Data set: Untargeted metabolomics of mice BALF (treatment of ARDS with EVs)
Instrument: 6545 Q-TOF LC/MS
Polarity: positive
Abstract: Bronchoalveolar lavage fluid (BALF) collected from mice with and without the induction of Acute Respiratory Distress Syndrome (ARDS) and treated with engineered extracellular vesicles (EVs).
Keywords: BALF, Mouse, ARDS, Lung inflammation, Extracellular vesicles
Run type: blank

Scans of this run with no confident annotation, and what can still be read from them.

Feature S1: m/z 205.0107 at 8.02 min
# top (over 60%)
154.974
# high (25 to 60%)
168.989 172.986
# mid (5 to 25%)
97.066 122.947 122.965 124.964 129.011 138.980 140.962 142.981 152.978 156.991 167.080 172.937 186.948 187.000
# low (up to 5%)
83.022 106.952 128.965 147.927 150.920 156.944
Likely inorganic or metal-containing ion. Confidence 0.80.

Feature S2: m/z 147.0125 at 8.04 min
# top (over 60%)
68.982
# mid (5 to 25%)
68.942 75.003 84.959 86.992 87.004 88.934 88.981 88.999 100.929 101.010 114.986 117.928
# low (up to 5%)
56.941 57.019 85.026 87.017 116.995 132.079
Likely inorganic or metal-containing ion. Confidence 0.80.

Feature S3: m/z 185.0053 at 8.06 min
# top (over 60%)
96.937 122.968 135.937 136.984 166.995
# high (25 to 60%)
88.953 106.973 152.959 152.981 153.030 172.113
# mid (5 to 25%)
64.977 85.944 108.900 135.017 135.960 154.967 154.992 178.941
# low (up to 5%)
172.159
Likely inorganic or metal-containing ion. A better scan would help confirm this. Confidence 0.70.

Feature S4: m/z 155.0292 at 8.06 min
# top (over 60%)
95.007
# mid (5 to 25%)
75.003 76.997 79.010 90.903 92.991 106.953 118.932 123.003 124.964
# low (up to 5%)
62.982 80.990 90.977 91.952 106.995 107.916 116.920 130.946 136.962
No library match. No formula scored well. Mass differences fit CH4O to 123.003, C2H4O2 to 95.007.

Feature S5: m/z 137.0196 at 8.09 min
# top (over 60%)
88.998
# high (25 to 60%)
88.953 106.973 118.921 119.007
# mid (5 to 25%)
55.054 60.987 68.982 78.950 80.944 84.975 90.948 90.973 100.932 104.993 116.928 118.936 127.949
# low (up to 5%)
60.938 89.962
Likely inorganic or metal-containing ion. Confidence 0.80.

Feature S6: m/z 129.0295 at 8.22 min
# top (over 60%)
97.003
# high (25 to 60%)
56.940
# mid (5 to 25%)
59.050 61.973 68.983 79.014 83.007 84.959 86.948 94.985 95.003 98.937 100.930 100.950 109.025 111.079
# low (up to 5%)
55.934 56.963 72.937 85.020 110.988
Likely inorganic or metal-containing ion. A better scan would help confirm this. Confidence 0.75.

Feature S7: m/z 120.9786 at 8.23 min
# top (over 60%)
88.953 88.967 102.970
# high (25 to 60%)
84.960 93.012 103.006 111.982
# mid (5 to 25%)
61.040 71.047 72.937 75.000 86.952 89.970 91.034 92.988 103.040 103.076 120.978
Likely inorganic or metal-containing ion. A better scan would help confirm this. Confidence 0.61.

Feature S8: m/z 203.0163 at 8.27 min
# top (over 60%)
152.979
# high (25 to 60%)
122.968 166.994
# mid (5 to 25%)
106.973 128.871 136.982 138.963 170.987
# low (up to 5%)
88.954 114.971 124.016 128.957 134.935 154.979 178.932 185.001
Likely inorganic or metal-containing ion. Confidence 0.80.

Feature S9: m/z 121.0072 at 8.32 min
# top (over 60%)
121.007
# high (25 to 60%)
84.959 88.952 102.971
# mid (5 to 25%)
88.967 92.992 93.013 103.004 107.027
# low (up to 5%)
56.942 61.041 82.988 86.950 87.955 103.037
Likely inorganic or metal-containing ion. Confidence 0.80.

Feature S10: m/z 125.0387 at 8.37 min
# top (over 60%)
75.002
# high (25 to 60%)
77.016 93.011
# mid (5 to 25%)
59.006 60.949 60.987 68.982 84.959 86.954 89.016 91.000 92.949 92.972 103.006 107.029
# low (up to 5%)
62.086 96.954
Likely aluminium adduct ion: AlC2H10O4+. Confidence 0.68.

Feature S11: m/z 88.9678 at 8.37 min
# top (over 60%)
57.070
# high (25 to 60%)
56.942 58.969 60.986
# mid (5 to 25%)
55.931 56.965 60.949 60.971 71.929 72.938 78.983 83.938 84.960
Likely inorganic or metal-containing ion. Confidence 0.80.

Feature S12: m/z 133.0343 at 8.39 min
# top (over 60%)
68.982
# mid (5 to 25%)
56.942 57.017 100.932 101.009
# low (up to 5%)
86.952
Likely magnesium adduct ion: MgC3H9O4+. Confidence 0.74.

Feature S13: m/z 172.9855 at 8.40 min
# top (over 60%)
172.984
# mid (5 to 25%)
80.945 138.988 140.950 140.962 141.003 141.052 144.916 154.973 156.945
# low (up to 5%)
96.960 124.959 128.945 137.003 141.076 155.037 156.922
Likely inorganic or metal-containing ion. A better scan would help confirm this. Confidence 0.73.

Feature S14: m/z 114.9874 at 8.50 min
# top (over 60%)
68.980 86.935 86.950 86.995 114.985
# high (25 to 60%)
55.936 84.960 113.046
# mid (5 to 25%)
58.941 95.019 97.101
Likely inorganic or metal-containing ion. Confidence 0.80.

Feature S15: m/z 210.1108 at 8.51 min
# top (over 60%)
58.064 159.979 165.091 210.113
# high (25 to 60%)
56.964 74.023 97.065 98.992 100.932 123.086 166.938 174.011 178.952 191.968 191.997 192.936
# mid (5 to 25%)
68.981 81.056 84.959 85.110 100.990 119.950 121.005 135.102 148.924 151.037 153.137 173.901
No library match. No formula scored well. Mass differences fit C3H9N to 151.037.

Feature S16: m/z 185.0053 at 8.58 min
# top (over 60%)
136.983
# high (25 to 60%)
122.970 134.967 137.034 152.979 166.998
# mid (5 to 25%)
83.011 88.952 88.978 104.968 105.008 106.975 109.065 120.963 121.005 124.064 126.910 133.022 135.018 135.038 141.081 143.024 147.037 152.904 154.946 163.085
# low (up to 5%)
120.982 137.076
Likely inorganic or metal-containing ion. A better scan would help confirm this. Confidence 0.74.

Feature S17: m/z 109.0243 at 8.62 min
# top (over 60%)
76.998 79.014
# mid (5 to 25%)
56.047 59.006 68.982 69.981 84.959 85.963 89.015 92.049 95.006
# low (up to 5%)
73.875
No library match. No formula scored well. Mass differences fit CH2O to 79.014, CH4O to 76.998.

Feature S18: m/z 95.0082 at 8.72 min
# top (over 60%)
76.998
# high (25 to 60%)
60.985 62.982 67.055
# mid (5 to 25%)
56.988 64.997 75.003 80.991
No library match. No formula scored well. Mass differences fit H2O to 76.998, HF to 75.003, CH2O to 64.997, CH4O to 62.982.

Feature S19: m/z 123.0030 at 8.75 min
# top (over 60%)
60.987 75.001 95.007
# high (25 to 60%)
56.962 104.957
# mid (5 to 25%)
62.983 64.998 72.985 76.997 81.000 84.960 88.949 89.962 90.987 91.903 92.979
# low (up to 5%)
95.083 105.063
Likely inorganic or metal-containing ion. A better scan would help confirm this. Confidence 0.63.
